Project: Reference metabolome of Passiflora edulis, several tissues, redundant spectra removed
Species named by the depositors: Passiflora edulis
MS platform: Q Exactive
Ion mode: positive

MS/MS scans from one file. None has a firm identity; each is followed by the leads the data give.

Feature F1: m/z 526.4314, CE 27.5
327.200 67
297.191 65 C13H29O7+
271.264 80 C17H35O2+
239.149 156 C10H23O6+
213.221 189 C14H29O+
177.112 83
155.179 97 C11H23+
133.086 445
117.091 64 C6H13O2+
113.133 53 C8H17+
99.117 131 C7H15+
89.060 444
85.102 696 C6H13+
71.086 747 C5H11+
59.050 236 C3H7O+
57.071 999 C4H9+
Assignment: [M+NH4]+ of C27H56O8; a weak lead is CCCCCCCCCCCCCOCCOCCOCCOCCOCCOCCOCCO or something close to it. Class: Organooxygen compounds. (p = 0.65).
Candidates for C27H56O8 [M+NH4]+, with the chance of each: 65% CCCCCCCCCCCCCOCCOCCOCCOCCOCCOCCOCCO; 4% CC(C)CCCCCCCCCCOCCOCCOCCOCCOCCOCCOCCO; 31% not listed

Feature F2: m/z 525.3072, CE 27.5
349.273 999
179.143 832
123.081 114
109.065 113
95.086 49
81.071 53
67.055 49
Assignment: Low-mass fragments fit 123.081 C8H11O+, 109.065 C7H9O+, 81.071 C6H9+.

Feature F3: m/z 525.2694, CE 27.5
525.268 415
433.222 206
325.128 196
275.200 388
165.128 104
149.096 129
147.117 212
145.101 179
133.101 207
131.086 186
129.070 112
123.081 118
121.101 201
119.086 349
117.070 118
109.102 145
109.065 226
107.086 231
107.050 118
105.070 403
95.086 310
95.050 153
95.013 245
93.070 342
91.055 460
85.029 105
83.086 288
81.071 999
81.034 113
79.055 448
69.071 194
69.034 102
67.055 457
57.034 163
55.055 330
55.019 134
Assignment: Low-mass fragments fit 165.128 C11H17O+, 149.096 C10H13O+, 147.117 C11H15+, 145.101 C11H13+, 133.101 C10H13+, 131.086 C10H11+, 123.081 C8H11O+, 121.101 C9H13+, 119.086 C9H11+, 117.070 C9H9+, 109.102 C8H13+, 109.065 C7H9O+, 107.086 C8H11+, 107.050 C7H7O+, 105.070 C8H9+, 95.086 C7H11+, 95.050 C6H7O+, 95.013 C5H3O2+, 93.070 C7H9+, 91.055 C7H7+, 83.086 C6H11+, 81.071 C6H9+, 81.034 C5H5O+. Possible markers: 91.055 (benzyl or tropylium).

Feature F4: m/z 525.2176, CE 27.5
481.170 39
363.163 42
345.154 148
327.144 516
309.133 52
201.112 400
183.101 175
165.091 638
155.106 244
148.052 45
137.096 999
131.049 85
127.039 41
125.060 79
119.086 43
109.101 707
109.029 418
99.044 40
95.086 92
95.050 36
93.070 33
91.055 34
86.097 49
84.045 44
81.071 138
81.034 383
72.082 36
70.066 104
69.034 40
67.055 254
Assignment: Losses from the precursor: C12H20O10 to 201.112. Low-mass fragments fit 137.096 C9H13O+, 125.060 C7H9O2+, 109.101 C8H13+, 109.029 C6H5O2+, 95.086 C7H11+, 81.071 C6H9+, 81.034 C5H5O+.

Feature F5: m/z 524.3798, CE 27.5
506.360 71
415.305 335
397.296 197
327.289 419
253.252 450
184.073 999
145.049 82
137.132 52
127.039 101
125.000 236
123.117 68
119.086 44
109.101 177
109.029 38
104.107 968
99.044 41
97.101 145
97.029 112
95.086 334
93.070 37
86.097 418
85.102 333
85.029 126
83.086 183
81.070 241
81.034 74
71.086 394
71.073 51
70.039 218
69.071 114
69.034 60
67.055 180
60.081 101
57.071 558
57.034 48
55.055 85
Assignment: Low-mass fragments fit 127.039 C6H7O3+, 123.117 C9H15+, 109.101 C8H13+, 104.107 C5H14NO+, 97.101 C7H13+, 97.029 C5H5O2+, 95.086 C7H11+, 86.097 C5H12N+, 85.102 C6H13+, 85.029 C4H5O2+, 83.086 C6H11+, 81.070 C6H9+, 81.034 C5H5O+. Possible markers: 104.107 (choline).

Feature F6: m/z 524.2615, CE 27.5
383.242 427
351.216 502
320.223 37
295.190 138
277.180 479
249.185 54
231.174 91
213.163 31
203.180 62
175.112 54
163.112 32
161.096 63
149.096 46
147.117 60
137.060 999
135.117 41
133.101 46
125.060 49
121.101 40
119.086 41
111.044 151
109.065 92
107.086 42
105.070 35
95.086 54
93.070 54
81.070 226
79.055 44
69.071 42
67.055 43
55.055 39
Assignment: Losses from the precursor: C2H8NO4P to 383.242. Low-mass fragments fit 161.096 C11H13O+, 147.117 C11H15+, 111.044 C6H7O2+, 109.065 C7H9O+, 95.086 C7H11+, 93.070 C7H9+, 81.070 C6H9+. Ranked ion formulas (unconfirmed): C28H39NNaO7+, score 0.15.

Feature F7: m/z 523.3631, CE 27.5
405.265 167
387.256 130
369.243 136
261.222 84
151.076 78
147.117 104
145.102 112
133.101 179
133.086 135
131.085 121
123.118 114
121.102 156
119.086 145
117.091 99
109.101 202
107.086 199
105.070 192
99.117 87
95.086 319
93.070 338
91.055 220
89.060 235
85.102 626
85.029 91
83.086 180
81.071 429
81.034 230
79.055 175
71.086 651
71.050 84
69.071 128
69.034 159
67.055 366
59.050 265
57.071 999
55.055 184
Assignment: Low-mass fragments fit 151.076 C9H11O2+, 147.117 C11H15+, 145.102 C11H13+, 133.101 C10H13+, 133.086 C6H13O3+, 123.118 C9H15+, 121.102 C9H13+, 119.086 C9H11+, 117.091 C6H13O2+, 109.101 C8H13+, 107.086 C8H11+, 105.070 C8H9+, 99.117 C7H15+, 93.070 C7H9+, 91.055 C7H7+, 89.060 C4H9O2+, 85.102 C6H13+, 83.086 C6H11+, 81.034 C5H5O+, 79.055 C6H7+, 71.050 C4H7O+, 69.034 C4H5O+. Possible markers: 91.055 (benzyl or tropylium), 89.060 (polyethylene glycol unit).

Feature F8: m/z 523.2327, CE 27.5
297.112 68 C18H17O4+
265.086 37
203.070 84 C12H11O3+
189.091 34
177.055 37
175.075 96 C11H11O2+
163.075 106 C10H11O2+
161.060 98 C10H9O2+
151.076 81 C9H11O2+
149.060 33
138.063 32
137.060 999 C8H9O2+
131.049 78 C9H7O+
122.037 89
103.055 36
94.042 36
91.055 62 C7H7+
86.097 33
70.066 51
Assignment: Ion C30H35O8+, likely [M+H]+ of C30H34O8; structure open. (p = 0.72)
